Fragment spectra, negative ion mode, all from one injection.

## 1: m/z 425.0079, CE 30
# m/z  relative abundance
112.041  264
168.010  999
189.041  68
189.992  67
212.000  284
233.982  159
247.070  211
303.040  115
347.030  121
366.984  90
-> Ranked ion formulas (unconfirmed): C11H13N4O10S2- (score 0.25, explains 89%). Low-mass fragments fit 112.041 C5H6NO2-.

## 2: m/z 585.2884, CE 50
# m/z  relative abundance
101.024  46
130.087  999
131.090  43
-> Tentative composition C24H45N2O14-. This scan alone may not settle the call. Estimated probability 0.85.
Peak formulas, by exact mass: 130.087 = C6H12NO2- | 101.024 = C4H5O3-

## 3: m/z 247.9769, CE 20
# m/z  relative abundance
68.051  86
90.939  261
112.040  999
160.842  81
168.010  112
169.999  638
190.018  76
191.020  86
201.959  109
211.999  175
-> Neutral losses: HCl to 211.999, HPO3 to 168.010.

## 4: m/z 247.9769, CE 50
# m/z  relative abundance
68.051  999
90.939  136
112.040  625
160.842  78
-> Unknown.

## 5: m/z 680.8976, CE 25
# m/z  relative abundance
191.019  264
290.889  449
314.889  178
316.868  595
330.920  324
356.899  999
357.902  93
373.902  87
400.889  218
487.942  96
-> Reads as inorganic or metal-containing ion. Estimated probability 0.80.

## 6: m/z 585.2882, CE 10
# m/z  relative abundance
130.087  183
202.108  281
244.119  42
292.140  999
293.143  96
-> Tentative composition C24H45N2O14-. This scan alone may not settle the call. Estimated probability 0.85.
Peak formulas, by exact mass: 292.140 = C12H22NO7- | 244.119 = C11H18NO5- | 202.108 = C9H16NO4- | 130.087 = C6H12NO2-

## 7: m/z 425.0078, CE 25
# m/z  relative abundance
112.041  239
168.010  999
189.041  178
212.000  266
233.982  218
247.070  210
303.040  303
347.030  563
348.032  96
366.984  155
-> Ranked ion formulas (unconfirmed): C11H13N4O10S2- (score 0.24, explains 84%). Low-mass fragments fit 112.041 C5H6NO2-.

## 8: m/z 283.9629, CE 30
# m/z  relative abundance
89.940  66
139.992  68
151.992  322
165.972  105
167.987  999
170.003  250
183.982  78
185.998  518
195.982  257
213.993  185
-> Reads as iron adduct ion (FeC9H8O7-). Estimated probability 0.65.

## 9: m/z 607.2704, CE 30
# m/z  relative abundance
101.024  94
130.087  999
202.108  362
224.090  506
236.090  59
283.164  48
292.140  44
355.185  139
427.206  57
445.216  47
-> Tentative composition C24H44N2NaO14-. Another ion of the same compound would help confirm this. Estimated probability 0.85.
Peak formulas, by exact mass: 445.216 = C18H34N2NaO9- | 427.206 = C18H32N2NaO8- | 355.185 = C15H28N2NaO6- | 292.140 = C12H22NO7- | 283.164 = C12H24N2NaO4- | 236.090 = C10H15NNaO4- | 224.090 = C9H15NNaO4- | 202.108 = C9H16NO4- | 130.087 = C6H12NO2- | 101.024 = C4H5O3-

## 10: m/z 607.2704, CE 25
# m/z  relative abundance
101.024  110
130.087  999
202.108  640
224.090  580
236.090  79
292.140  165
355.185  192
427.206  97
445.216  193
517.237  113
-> Tentative composition C24H44N2NaO14-. Another ion of the same compound would help confirm this. Estimated probability 0.85.
Peak formulas, by exact mass: 517.237 = C21H38N2NaO11- (loss of C3H6O3) | 445.216 = C18H34N2NaO9- | 427.206 = C18H32N2NaO8- | 355.185 = C15H28N2NaO6- | 292.140 = C12H22NO7- | 236.090 = C10H15NNaO4- | 224.090 = C9H15NNaO4- | 202.108 = C9H16NO4- | 130.087 = C6H12NO2- | 101.024 = C4H5O3-

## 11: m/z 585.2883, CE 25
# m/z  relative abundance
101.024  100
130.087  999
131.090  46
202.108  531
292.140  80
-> Tentative composition C24H45N2O14-. This scan alone may not settle the call. Estimated probability 0.85.
Peak formulas, by exact mass: 292.140 = C12H22NO7- | 202.108 = C9H16NO4- | 130.087 = C6H12NO2- | 101.024 = C4H5O3-

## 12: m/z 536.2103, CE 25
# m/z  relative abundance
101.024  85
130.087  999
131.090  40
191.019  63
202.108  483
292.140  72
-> Ranked ion formulas (unconfirmed): C22H38N3O8S2- (score 0.61, explains 97%). If C22H38N3O8S2-: fragments: 202.108 C9H16NO4-, 130.087 C6H12NO2-, 101.024 C4H5O3-.

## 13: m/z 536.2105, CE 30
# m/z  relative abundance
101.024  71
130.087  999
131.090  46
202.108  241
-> Low-mass fragments fit 130.087 C6H12NO2-, 101.024 C4H5O3-.

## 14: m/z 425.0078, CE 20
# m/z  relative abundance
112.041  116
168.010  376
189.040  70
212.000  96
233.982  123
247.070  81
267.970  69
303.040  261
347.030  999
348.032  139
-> Ranked ion formulas (unconfirmed): C11H13N4O10S2- (score 0.31, explains 82%). Low-mass fragments fit 112.041 C5H6NO2-.

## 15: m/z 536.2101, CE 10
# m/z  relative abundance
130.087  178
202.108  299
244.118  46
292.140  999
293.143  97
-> Ranked ion formulas (unconfirmed): C22H38N3O8S2- (score 0.08, explains 100%). Low-mass fragments fit 130.087 C6H12NO2-.

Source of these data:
Source given for the study: Homo sapiens
Data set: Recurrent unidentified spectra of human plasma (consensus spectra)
